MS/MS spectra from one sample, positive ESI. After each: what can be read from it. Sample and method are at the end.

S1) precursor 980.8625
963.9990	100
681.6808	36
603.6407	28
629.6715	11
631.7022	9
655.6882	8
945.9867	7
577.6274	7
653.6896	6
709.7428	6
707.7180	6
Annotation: Ion formula probably C63H114NO6+. This scan alone may not settle the call. Much of the strong signal is not assigned to this ion. RT = 28.5 min

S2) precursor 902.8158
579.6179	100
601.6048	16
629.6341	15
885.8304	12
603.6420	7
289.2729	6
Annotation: Composition C57H108NO6+; not identified further. RT = 28.6 min

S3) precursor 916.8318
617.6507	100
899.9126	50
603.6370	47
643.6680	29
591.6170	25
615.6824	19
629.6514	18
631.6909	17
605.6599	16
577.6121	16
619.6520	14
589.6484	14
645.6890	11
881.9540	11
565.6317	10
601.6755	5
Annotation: Ion formula probably C58H110NO6+. RT = 28.6 min

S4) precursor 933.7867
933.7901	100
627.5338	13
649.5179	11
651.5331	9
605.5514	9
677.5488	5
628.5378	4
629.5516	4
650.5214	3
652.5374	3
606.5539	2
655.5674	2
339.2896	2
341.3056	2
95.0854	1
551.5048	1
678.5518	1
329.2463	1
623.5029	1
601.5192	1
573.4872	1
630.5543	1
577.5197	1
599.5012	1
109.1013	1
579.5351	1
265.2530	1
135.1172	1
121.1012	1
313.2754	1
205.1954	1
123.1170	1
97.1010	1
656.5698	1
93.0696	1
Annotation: Ion formula probably C59H106NaO6+. RT = 28.6 min.
Peaks:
- m/z 93.0696 C7H9+
- m/z 95.0854 C7H11+
- m/z 97.1010 C7H13+
- m/z 109.1013 C8H13+
- m/z 121.1012 C9H13+
- m/z 123.1170 C9H15+
- m/z 135.1172 C10H15+
- m/z 205.1954 C15H25+
- m/z 265.2530 C18H33O+
- m/z 339.2896 C21H39O3+
- m/z 341.3056 C21H41O3+
- m/z 551.5048 C35H67O4+
- m/z 577.5197 C37H69O4+
- m/z 579.5351 C37H71O4+
- m/z 599.5012 C37H68NaO4+
- m/z 601.5192 C39H69O4+
- m/z 605.5514 C39H73O4+
- m/z 629.5516 C41H73O4+
- m/z 649.5179 C41H70NaO4+
- m/z 655.5674 C43H75O4+
- m/z 677.5488 C43H74NaO4+
- m/z 933.7901 C59H106NaO6+ precursor

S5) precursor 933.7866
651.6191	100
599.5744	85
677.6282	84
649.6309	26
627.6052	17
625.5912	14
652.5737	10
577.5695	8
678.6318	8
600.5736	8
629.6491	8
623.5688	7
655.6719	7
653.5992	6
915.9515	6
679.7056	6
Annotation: Ion formula probably C59H106NaO6+. This scan alone may not settle the call. RT = 28.4 min

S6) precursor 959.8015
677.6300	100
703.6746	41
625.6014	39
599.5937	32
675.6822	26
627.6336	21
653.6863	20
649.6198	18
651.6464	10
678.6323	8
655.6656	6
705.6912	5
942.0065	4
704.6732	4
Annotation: Ion formula probably C61H108NaO6+. This ion alone may not settle the call. RT = 28.5 min

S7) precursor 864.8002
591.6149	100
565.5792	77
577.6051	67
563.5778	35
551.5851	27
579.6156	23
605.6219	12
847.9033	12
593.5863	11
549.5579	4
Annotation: Composition C54H106NO6+; not identified further. This scan alone may not settle the call. RT = 28.6 min

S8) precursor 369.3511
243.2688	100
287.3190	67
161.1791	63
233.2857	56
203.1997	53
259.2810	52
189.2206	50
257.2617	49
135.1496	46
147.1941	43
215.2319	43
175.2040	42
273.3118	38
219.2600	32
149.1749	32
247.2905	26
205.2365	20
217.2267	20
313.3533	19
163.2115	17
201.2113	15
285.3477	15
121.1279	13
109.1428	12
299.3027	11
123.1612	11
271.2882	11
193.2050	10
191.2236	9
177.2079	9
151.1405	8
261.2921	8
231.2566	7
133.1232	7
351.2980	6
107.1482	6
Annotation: Composition C27H45+; not identified further. This scan alone may not settle the call. Much of the strong signal is not assigned to this ion. RT = 28.5 min

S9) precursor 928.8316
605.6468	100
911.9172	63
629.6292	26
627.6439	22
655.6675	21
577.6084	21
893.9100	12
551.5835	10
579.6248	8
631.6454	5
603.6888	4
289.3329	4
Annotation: Ion formula probably C59H110NO6+. RT = 28.6 min

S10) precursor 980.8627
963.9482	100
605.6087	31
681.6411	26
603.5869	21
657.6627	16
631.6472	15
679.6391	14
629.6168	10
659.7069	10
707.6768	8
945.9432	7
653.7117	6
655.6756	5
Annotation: Ion formula probably C63H114NO6+. RT = 28.7 min

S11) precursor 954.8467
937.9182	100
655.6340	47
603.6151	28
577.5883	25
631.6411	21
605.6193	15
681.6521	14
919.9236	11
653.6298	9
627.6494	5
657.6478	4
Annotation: Ion formula probably C61H112NO6+. This scan alone may not settle the call. RT = 28.5 min

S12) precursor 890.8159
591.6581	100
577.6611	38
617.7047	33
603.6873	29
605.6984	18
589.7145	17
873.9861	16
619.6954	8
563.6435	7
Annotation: Ion formula probably C56H108NO6+. RT = 28.5 min

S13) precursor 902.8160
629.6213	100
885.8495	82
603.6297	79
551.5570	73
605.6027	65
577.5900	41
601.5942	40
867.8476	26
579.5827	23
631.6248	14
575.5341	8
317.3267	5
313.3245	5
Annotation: Composition C57H108NO6+; not identified further. RT = 28.5 min

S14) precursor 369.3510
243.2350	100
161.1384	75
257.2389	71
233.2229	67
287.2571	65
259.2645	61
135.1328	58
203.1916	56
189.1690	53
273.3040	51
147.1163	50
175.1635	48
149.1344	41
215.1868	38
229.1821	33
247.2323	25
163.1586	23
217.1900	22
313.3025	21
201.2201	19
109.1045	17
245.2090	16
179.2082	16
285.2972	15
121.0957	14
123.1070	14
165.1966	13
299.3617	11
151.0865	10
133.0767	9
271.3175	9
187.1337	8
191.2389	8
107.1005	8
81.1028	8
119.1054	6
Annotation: Ion formula probably C27H45+. This scan alone may not settle the call. Much of the strong signal is not assigned to this ion. RT = 28.6 min

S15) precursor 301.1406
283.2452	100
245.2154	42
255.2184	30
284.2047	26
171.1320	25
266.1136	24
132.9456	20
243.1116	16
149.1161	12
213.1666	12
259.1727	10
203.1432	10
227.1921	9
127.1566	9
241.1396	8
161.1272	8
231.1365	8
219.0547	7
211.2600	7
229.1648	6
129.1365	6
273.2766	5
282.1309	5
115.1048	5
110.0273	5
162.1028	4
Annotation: Composition C16H22NaO4+; not identified further. This ion alone may not settle the call. Much of the strong signal is not assigned to this ion. RT = 28.5 min

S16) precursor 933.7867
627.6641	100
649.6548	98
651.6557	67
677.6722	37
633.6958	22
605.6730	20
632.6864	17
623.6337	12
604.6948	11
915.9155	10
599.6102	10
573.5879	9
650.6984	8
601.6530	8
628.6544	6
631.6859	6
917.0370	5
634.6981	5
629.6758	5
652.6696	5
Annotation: Ion formula probably C59H106NaO6+. This scan alone may not settle the call. RT = 28.6 min

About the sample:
Sample origin: Homo sapiens
Mass spectrometer: LTQ Orbitrap Velos
Time: 24 h
Extract: chloroform/methanol lipid phase (MPLEx)
Treatment: mock infection (no virus)
Method: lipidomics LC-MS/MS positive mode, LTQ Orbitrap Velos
Material: hepatocarcinoma cell line cells
Dataset: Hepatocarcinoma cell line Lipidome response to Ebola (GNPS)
Keywords: omics, lipidomics, Ebola
